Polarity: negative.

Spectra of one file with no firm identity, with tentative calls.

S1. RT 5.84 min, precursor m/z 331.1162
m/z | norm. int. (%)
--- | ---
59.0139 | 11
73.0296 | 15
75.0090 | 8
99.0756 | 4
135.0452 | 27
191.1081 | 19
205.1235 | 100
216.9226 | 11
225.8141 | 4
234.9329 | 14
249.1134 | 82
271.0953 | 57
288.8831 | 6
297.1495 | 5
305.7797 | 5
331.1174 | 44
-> Precursor loses C2H4O2 to 271.0953.

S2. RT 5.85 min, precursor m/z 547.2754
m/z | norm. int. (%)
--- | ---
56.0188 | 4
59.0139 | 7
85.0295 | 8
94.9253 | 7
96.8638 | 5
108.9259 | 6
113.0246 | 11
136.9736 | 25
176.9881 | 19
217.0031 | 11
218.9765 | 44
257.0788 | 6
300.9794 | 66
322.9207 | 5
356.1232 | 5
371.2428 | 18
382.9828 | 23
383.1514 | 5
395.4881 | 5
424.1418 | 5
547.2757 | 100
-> Precursor loses C6H8O6 to 371.2428.

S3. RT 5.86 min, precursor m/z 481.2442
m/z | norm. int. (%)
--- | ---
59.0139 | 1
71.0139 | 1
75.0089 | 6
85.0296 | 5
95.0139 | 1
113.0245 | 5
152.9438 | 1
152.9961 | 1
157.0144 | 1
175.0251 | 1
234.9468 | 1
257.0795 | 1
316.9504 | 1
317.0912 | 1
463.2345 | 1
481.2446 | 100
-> Tentatively 11-beta-hydroxyandrosterone-3-glucuronide, CC12CC(O)C3C(CCC4CC(OC5OC(C(=O)O)C(O)C(O)C5O)CCC43C)C1CCC2=O or a related isomer (C25H38O9, [M-H]-). Class: Steroids and steroid derivatives. Confidence 0.51.
Possible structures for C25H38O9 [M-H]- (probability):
- 11-beta-hydroxyandrosterone-3-glucuronide, CC12CC(O)C3C(CCC4CC(OC5OC(C(=O)O)C(O)C(O)C5O)CCC43C)C1CCC2=O, p=0.41
- CC12CCC3C(CCC4CC(OC5OC(C(=O)O)C(O)C(O)C5O)CC(O)C43C)C1CCC2=O, p=0.04
- none of these, p=0.55
Annotated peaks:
- 59.0139: C2H3O2-
- 71.0139: C3H3O2-
- 75.0089: C2H3O3-
- 85.0296: C4H5O2-
- 95.0139: C5H3O2-
- 113.0245: C5H5O3-
- 157.0144: C6H5O5-
- 175.0251: C6H7O6-
- 463.2345: C25H35O8- loss of H2O
- 481.2446: C25H37O9- precursor

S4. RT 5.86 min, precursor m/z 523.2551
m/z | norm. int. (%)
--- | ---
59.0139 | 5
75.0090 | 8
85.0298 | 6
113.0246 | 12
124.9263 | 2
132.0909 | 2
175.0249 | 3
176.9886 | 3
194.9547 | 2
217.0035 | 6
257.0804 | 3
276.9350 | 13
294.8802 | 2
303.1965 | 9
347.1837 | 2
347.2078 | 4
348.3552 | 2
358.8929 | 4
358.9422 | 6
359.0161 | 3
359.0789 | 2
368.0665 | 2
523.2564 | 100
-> Unassigned.

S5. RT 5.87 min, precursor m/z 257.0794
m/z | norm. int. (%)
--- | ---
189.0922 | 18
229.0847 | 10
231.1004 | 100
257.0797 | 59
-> The ion is C13H14NaO4-. Another ion of the same compound would help confirm this. Much of the strong signal is not assigned to this ion.

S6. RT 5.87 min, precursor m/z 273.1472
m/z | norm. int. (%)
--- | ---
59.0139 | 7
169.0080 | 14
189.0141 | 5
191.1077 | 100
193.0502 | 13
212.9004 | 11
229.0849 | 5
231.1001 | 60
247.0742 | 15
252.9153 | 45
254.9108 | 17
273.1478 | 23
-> Precursor loses C3H6 to 231.1001.

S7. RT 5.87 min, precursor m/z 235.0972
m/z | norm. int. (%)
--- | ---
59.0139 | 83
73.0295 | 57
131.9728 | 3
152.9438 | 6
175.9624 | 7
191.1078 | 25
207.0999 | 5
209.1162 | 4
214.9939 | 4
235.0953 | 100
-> Formula candidates: C13H15O4-, score 0.93. Top candidate: [M-H]- of C13H16O4. If C13H15O4-: assigned ions: 191.1078 C12H15O2-, 73.0295 C3H5O2-, 59.0139 C2H3O2-. Precursor loses CO2 to 191.1078.

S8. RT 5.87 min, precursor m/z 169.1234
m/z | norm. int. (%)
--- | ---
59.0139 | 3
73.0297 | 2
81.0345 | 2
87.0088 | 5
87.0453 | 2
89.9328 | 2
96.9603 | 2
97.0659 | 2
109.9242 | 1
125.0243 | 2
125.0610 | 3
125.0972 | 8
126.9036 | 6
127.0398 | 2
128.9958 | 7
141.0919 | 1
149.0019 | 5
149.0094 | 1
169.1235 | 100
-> Likely formula C10H18O2 ([M-H]-, ion C10H17O2-).

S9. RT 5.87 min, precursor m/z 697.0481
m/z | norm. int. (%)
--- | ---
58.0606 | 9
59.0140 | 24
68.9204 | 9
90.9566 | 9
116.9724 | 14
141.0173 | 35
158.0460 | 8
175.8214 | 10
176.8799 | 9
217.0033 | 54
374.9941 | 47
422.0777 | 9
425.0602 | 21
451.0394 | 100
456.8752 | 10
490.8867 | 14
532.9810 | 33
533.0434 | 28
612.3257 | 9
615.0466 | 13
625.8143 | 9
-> Not annotated.

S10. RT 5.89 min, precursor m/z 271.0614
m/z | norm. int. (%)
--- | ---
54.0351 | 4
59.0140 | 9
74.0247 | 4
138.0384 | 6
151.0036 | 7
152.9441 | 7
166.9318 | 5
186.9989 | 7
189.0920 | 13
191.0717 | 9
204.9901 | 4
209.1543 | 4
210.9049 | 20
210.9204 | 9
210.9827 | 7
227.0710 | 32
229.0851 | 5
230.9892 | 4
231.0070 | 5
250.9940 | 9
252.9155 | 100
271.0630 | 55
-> Precursor loses CO2 to 227.0710.

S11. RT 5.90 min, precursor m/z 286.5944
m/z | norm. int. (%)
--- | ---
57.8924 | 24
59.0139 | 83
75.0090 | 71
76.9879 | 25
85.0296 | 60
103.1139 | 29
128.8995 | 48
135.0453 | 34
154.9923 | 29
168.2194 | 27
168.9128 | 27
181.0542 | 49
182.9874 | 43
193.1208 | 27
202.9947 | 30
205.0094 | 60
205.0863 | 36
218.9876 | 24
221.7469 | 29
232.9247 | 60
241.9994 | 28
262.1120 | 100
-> Not annotated.

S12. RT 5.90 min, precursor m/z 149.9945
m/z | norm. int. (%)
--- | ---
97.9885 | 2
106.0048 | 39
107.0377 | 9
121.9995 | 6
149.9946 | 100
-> Precursor loses CO to 121.9995, CO2 to 106.0048.

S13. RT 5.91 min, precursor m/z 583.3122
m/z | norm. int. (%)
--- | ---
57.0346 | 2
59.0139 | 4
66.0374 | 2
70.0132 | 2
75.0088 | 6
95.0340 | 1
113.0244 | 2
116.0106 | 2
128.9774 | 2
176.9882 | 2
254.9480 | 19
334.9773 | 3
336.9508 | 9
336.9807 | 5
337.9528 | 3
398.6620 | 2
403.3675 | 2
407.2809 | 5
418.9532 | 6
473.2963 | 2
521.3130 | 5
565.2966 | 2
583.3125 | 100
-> Precursor loses C6H8O6 to 407.2809.

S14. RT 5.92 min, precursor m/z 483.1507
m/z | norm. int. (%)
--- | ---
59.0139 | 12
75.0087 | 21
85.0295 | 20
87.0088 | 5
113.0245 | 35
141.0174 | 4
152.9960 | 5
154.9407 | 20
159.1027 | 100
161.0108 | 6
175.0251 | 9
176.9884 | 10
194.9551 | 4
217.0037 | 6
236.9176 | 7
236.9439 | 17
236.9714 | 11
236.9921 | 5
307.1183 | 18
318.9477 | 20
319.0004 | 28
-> Tentative composition C22H27O12-. Confidence 0.90.
Annotated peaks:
- 59.0139: C2H3O2-
- 75.0087: C2H3O3-
- 85.0295: C4H5O2-
- 87.0088: C3H3O3-
- 113.0245: C5H5O3-
- 159.1027: C8H15O3-
- 175.0251: C6H7O6-
- 176.9884: CH5O10-
- 307.1183: C16H19O6-

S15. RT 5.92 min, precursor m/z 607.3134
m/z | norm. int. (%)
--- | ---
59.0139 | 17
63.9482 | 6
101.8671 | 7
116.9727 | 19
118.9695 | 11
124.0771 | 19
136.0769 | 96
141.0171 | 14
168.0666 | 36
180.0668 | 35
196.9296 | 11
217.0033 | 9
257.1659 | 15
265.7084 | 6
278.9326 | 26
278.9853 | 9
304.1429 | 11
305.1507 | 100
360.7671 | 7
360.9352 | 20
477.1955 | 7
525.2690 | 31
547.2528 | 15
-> Likely formula C33H44N4O7 ([M-H]-, ion C33H43N4O7-). Confidence 0.82.
Annotated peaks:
- 59.0139: C2H3O2-
- 124.0771: C7H10NO-
- 136.0769: C8H10NO-
- 141.0171: C4H3N3O3-•
- 168.0666: C8H10NO3-
- 180.0668: C9H10NO3-
- 257.1659: C16H21N2O-
- 304.1429: C16H20N2O4-•
- 305.1507: C16H21N2O4-

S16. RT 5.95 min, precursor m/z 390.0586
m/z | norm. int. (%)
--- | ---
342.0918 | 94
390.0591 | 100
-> Tentative composition C17H16N3O4S2-. Confidence 0.71.
Annotated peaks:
- 342.0918: C17H16N3O3S- loss of OS
- 390.0591: C17H16N3O4S2- precursor
